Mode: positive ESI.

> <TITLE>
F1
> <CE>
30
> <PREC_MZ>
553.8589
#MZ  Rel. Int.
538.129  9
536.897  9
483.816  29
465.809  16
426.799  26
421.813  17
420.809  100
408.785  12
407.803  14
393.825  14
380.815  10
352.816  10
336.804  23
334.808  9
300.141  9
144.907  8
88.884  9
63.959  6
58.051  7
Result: Reads as inorganic or metal-containing ion. tR 2698 s.

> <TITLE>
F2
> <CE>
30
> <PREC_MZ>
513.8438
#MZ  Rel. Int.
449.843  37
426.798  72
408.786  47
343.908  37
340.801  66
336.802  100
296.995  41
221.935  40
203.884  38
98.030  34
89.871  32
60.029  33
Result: Reads as inorganic or metal-containing ion. tR 2724 s.

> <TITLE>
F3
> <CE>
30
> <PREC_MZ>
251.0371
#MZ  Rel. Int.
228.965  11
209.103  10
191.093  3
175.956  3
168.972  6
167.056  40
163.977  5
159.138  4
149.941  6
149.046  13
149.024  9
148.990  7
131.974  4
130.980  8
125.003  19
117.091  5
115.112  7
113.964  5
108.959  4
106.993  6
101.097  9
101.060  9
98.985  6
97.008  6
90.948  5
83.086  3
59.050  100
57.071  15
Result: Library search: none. No formula scored well. The spectrum may be mixed. tR 2743 s.

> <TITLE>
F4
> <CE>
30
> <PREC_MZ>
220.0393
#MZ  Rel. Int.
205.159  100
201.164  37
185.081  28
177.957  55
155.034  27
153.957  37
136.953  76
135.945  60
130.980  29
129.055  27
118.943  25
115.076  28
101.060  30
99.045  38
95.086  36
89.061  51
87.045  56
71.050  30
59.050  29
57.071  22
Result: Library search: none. No formula scored well. tR 2714 s.

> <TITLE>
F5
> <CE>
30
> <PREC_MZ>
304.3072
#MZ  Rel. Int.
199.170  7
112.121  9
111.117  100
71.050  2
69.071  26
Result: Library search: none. No formula scored well. tR 2716 s.

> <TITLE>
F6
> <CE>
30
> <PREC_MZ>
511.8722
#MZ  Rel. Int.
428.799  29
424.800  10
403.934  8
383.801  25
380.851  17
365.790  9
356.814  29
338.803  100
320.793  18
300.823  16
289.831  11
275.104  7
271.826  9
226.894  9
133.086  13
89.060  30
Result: Reads as inorganic or metal-containing ion. The spectrum may be mixed. tR 2708 s.

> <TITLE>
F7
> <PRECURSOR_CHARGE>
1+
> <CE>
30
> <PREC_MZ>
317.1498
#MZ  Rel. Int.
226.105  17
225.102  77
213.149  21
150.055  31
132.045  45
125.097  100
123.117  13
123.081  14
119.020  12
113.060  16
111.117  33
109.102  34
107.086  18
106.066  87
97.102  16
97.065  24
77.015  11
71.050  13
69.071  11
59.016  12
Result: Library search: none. No formula scored well. tR 2714 s.

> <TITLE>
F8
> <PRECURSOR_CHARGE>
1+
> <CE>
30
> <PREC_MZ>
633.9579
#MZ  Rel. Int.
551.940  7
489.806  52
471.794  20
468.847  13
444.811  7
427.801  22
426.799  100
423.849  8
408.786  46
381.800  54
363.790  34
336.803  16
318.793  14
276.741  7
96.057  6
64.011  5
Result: Reads as inorganic or metal-containing ion. tR 2708 s.

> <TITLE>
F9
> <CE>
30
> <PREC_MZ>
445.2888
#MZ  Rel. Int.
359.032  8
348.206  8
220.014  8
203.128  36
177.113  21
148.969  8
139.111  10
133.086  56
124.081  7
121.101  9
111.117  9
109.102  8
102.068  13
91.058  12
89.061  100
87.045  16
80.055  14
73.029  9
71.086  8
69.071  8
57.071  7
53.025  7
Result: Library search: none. No formula scored well. tR 2687 s.

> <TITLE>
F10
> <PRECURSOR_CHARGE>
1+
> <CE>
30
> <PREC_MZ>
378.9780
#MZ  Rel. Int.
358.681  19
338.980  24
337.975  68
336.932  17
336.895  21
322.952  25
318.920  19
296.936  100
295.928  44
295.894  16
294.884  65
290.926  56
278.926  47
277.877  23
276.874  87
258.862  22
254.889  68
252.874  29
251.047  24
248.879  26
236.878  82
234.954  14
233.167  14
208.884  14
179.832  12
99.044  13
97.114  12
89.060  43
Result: Reads as inorganic or metal-containing ion. The spectrum may be mixed. tR 2708 s.

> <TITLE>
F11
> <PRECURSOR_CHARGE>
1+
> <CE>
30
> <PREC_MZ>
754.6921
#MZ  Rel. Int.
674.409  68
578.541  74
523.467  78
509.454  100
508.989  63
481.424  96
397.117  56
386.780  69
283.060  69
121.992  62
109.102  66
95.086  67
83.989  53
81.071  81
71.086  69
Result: Best ion formula, uncertain: C46H92NO6+. tR 2694 s.

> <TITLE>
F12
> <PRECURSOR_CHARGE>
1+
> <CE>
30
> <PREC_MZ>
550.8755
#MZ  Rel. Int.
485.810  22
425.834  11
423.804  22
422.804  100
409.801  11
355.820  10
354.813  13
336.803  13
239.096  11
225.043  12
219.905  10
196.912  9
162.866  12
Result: Reads as inorganic or metal-containing ion. tR 2700 s.

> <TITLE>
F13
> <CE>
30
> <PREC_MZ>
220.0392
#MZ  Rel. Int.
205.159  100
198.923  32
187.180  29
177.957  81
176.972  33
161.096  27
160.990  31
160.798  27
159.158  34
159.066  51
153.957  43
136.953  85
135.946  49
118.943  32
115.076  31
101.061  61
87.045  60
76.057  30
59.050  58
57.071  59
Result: Probably not a sample metabolite as such: iron adduct ion, FeC7H16O4+. tR 2764 s.

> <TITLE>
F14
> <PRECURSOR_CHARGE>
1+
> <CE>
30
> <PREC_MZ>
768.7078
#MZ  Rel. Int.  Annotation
523.475  100  C33H63O4+
443.098  42
307.671  40
107.130  32
95.086  44  C7H11+
85.102  40  C6H13+
83.086  48  C6H11+
71.086  91  C5H11+
70.061  34
57.071  72  C4H9+
Result: Best ion formula, uncertain: C47H94NO6+. tR 2752 s.

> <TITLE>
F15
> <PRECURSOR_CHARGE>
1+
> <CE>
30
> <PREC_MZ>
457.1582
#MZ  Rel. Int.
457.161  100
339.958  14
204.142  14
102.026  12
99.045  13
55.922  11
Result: Composition C21H26N2NaO8+; not identified further. Another ion of the same compound would help confirm this. tR 2745 s.

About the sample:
Species named by the depositors: Reticulitermes speratus
Acquired on: Q Exactive
Run details: isolate: QF_MT552; tissue: Queen food; organism: Reticulitermes speratus
Accession: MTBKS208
